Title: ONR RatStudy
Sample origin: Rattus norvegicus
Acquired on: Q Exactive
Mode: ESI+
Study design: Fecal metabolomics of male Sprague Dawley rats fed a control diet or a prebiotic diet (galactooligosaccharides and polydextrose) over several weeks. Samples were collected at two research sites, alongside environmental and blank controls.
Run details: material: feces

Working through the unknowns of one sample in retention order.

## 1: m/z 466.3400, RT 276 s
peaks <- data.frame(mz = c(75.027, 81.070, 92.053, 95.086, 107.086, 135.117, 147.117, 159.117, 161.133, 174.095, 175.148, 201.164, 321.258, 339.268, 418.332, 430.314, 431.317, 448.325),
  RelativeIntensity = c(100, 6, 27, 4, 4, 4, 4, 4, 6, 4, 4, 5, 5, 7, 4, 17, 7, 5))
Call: Fragments with one fitting formula: 161.133 C12H17+, 81.070 C6H9+.

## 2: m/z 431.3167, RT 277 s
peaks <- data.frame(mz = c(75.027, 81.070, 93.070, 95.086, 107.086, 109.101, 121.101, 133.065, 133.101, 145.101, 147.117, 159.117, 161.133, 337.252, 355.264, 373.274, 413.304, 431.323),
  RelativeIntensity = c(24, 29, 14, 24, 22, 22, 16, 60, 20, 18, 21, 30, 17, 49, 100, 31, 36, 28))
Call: The ion is C27H43O4+. Class: Steroids and steroid derivatives. A better scan would help confirm this. Confidence 0.97.
Fragment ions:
- 413.304: C27H41O3+ (H2O lost)
- 373.274: C24H37O3+ (C3H6O lost)
- 355.264: C24H35O2+ (C3H8O2 lost)
- 337.252: C24H33O+ (C3H10O3 lost)
- 161.133: C12H17+
- 159.117: C12H15+
- 147.117: C11H15+
- 145.101: C11H13+
- 133.101: C10H13+
- 133.065: C9H9O+
- 109.101: C8H13+
- 107.086: C8H11+
- 95.086: C7H11+
- 93.070: C7H9+
- 81.070: C6H9+

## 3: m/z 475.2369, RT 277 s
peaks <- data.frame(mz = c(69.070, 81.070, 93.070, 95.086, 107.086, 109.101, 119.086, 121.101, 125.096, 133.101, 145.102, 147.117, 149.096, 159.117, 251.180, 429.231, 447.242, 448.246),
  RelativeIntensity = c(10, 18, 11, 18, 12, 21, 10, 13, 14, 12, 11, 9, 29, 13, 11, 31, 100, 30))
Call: Neutral losses: CO to 447.242, CH2O2 to 429.231. Fragments with one fitting formula: 159.117 C12H15+, 147.117 C11H15+, 145.102 C11H13+, 133.101 C10H13+, 119.086 C9H11+, 109.101 C8H13+, 107.086 C8H11+, 95.086 C7H11+, 93.070 C7H9+, 81.070 C6H9+, 69.070 C5H9+. Candidate ion formulas, none certain: C19H39O13+, score 0.24; C32H31N2O2+, score 0.13; C23H39O8S+, score 0.10.

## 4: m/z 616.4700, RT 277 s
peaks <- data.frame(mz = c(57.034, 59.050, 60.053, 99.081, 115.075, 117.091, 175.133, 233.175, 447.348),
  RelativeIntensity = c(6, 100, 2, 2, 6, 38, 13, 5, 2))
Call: Candidate ion formulas, none certain: C34H67NO6P+, score 0.70. The first would be C34H66NO6P as [M+H]+. Under C34H67NO6P+: assigned ions: 175.133 C9H19O3+, 117.091 C6H13O2+, 115.075 C6H11O2+, 59.050 C3H7O+, 57.034 C3H5O+.

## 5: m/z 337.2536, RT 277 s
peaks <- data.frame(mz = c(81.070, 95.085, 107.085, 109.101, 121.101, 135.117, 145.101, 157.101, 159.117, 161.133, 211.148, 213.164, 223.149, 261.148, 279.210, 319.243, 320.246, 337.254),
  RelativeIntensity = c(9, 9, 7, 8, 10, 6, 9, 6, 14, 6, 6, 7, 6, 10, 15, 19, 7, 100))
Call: Ion formula probably C24H33O+. A better scan would help confirm this. Confidence 0.85.
Fragment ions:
- 337.254: precursor
- 319.243: C24H31+ (H2O lost)
- 279.210: C21H27+ (C3H6O lost)
- 223.149: C17H19+
- 213.164: C16H21+
- 211.148: C16H19+
- 161.133: C12H17+
- 159.117: C12H15+
- 157.101: C12H13+
- 145.101: C11H13+
- 135.117: C10H15+
- 109.101: C8H13+
- 107.085: C8H11+
- 95.085: C7H11+
- 81.070: C6H9+

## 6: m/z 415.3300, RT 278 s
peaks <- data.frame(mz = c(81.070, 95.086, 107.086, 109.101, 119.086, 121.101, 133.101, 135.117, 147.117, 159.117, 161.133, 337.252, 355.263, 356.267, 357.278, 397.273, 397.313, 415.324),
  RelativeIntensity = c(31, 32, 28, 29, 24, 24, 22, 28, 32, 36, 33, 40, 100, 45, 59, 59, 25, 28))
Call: Fragments with one fitting formula: 161.133 C12H17+, 159.117 C12H15+, 147.117 C11H15+, 135.117 C10H15+, 133.101 C10H13+, 119.086 C9H11+, 109.101 C8H13+, 107.086 C8H11+, 95.086 C7H11+, 81.070 C6H9+.

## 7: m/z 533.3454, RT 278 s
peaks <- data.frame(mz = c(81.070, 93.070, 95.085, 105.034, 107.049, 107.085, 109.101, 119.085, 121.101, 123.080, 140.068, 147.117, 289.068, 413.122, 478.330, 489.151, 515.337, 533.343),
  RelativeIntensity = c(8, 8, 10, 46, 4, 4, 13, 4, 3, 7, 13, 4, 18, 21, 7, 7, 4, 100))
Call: Fragments with one fitting formula: 147.117 C11H15+, 119.085 C9H11+, 109.101 C8H13+, 107.085 C8H11+, 95.085 C7H11+, 93.070 C7H9+, 81.070 C6H9+.

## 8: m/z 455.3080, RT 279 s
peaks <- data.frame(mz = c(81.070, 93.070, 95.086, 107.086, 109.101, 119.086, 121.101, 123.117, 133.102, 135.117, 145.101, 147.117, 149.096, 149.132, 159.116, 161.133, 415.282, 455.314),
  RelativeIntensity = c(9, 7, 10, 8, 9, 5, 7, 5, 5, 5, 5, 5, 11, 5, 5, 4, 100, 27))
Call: Fragments with one fitting formula: 159.116 C12H15+, 135.117 C10H15+, 123.117 C9H15+, 109.101 C8H13+, 107.086 C8H11+, 95.086 C7H11+, 93.070 C7H9+, 81.070 C6H9+.

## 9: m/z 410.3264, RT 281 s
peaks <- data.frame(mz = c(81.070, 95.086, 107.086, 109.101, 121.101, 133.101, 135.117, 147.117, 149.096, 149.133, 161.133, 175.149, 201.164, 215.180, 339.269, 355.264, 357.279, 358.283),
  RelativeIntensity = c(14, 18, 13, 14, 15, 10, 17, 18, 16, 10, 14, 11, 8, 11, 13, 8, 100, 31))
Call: Likely Deoxycholic acid, CC(CCC(=O)O)C1CCC2C3CCC4CC(O)CCC4(C)C3CC(O)C12C or a close isomer (C24H40O4, [M+NH4]+). Class: Steroids and steroid derivatives. Confidence 0.83.
Fragment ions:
- 357.279: C24H37O2+ (2 H2O + NH3 lost)
- 339.269: C24H35O+ (H9NO3 lost)
- 215.180: C16H23+
- 201.164: C15H21+
- 175.149: C13H19+
- 161.133: C12H17+
- 149.133: C11H17+
- 149.096: C10H13O+
- 147.117: C11H15+
- 135.117: C10H15+
- 133.101: C10H13+
- 109.101: C8H13+
- 107.086: C8H11+
- 95.086: C7H11+
- 81.070: C6H9+
Structure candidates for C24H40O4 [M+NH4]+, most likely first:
- 0.40 Deoxycholic acid, CC(CCC(=O)O)C1CCC2C3CCC4CC(O)CCC4(C)C3CC(O)C12C
- 0.08 Hyodeoxycholic acid, CC(CCC(=O)O)C1CCC2C3CC(O)C4CC(O)CCC4(C)C3CCC12C
- 0.08 ChenoDeoxyCholic acid, CC(CCC(=O)O)C1CCC2C3C(O)CC4CC(O)CCC4(C)C3CCC12C
- 0.04 CC(CCC(=O)O)C1CCC2C3CCC4CC(O)CCC4(C)C3C(O)CC12C
- 0.04 11beta,12beta-Dihydroxy-5beta-cholan-24-oic Acid, CC(CCC(=O)O)C1CCC2C3CCC4CCCCC4(C)C3C(O)C(O)C12C
- 0.36 other

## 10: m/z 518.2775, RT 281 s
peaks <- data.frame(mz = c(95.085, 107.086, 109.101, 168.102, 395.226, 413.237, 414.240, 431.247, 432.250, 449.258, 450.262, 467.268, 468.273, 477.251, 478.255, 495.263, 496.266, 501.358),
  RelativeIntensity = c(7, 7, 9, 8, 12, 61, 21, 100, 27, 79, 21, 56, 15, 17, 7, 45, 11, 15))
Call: Fragments with one fitting formula: 109.101 C8H13+, 107.086 C8H11+, 95.085 C7H11+.

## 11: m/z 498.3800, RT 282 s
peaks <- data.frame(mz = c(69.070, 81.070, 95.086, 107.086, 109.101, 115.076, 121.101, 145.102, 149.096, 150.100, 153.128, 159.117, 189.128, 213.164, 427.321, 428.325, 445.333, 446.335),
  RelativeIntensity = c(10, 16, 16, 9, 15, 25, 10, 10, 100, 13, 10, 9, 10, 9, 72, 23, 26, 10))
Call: Tentatively Brassinolide, CC(C)C(C)C(O)C(O)C(C)C1CCC2C3COC(=O)C4CC(O)C(O)CC4(C)C3CCC12C or a related isomer (C28H48O6, [M+NH4]+). Confidence 0.60.
Fragment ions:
- 445.333: C28H45O4+ (2 H2O + NH3 lost)
- 427.321: C28H43O3+ (H9NO3 lost)
- 213.164: C16H21+
- 189.128: C13H17O+
- 159.117: C12H15+
- 153.128: C10H17O+
- 149.096: C10H13O+
- 145.102: C11H13+
- 115.076: C6H11O2+
- 109.101: C8H13+
- 107.086: C8H11+
- 95.086: C7H11+
- 81.070: C6H9+
- 69.070: C5H9+
Structure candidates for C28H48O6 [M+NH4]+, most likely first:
- 0.35 Brassinolide, CC(C)C(C)C(O)C(O)C(C)C1CCC2C3COC(=O)C4CC(O)C(O)CC4(C)C3CCC12C
- 0.65 other

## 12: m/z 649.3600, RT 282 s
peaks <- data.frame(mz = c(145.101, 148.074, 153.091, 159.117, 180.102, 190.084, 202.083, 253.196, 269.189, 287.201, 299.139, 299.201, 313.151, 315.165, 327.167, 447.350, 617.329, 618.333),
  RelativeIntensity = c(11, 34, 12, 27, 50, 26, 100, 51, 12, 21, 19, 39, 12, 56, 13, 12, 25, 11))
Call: Ion formula probably C34H50N4NaO7+. Confidence 0.50.
Fragment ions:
- 617.329: C33H46N4NaO6+ (CH4O lost)
- 287.201: C19H27O2+
- 253.196: C19H25+
- 190.084: C9H13NNaO2+
- 180.102: C10H14NO2+
- 159.117: C12H15+
- 153.091: C9H13O2+
- 148.074: C7H11NNaO+
- 145.101: C11H13+

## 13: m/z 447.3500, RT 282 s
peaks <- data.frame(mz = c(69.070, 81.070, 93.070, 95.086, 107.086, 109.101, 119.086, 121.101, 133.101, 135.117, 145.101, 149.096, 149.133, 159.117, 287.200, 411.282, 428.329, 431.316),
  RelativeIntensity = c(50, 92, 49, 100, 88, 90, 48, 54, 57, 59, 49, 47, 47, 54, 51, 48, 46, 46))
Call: Fragments with one fitting formula: 159.117 C12H15+, 149.133 C11H17+, 145.101 C11H13+, 135.117 C10H15+, 133.101 C10H13+, 119.086 C9H11+, 109.101 C8H13+, 107.086 C8H11+, 95.086 C7H11+, 93.070 C7H9+, 81.070 C6H9+, 69.070 C5H9+.

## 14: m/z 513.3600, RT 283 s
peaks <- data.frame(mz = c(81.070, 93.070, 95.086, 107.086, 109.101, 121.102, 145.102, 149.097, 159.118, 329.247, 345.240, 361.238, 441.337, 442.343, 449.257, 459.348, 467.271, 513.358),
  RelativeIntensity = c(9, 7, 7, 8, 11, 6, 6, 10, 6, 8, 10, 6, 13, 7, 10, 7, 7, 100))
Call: Ion formula probably C32H49O5+. Confidence 0.80.
Fragment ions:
- 513.358: precursor
- 459.348: C29H47O4+ (C3H2O lost)
- 442.343: C29H46O3+•
- 441.337: C29H45O3+ (C3H4O2 lost)
- 361.238: C22H33O4+
- 329.247: C22H33O2+
- 159.118: C12H15+
- 149.097: C10H13O+
- 145.102: C11H13+
- 109.101: C8H13+
- 107.086: C8H11+
- 95.086: C7H11+
- 93.070: C7H9+
- 81.070: C6H9+
Structure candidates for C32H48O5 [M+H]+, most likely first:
- 0.15 AKBA, CC(=O)OC1CCC2(C)C(CCC3(C)C2C(=O)C=C2C4C(C)C(C)CCC4(C)CCC23C)C1(C)C(=O)O
- 0.12 CC(=O)OC1CCC2(C)C(CCC3C4(C)CCC5(C)CCC(C)C(C)C5C4=CC(=O)C32C)C1(C)C(=O)O
- 0.04 CC1CCC2(C)CCC3(C)C(=CC(=O)C4C5(C)CCC(COC=O)C(C)(C(=O)O)C5CCC43C)C2C1C
- 0.69 other

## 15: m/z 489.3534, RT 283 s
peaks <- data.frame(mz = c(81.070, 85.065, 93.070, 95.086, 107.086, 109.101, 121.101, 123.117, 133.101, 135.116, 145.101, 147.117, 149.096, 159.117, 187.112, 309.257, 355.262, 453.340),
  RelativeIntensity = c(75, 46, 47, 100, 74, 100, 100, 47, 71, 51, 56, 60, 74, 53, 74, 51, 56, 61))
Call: Candidate ion formulas, none certain: C25H49N2O7+, score 0.59. The first would be C25H48N2O7 as [M+H]+. Under C25H49N2O7+: assigned ions: 355.262 C24H35O2+, 309.257 C23H33+, 187.112 C13H15O+, 159.117 C12H15+, 149.096 C10H13O+, 147.117 C11H15+, 145.101 C11H13+, 135.116 C10H15+, 133.101 C10H13+, 123.117 C9H15+, 109.101 C8H13+, 107.086 C8H11+, 95.086 C7H11+, 93.070 C7H9+, 85.065 C5H9O+, 81.070 C6H9+.
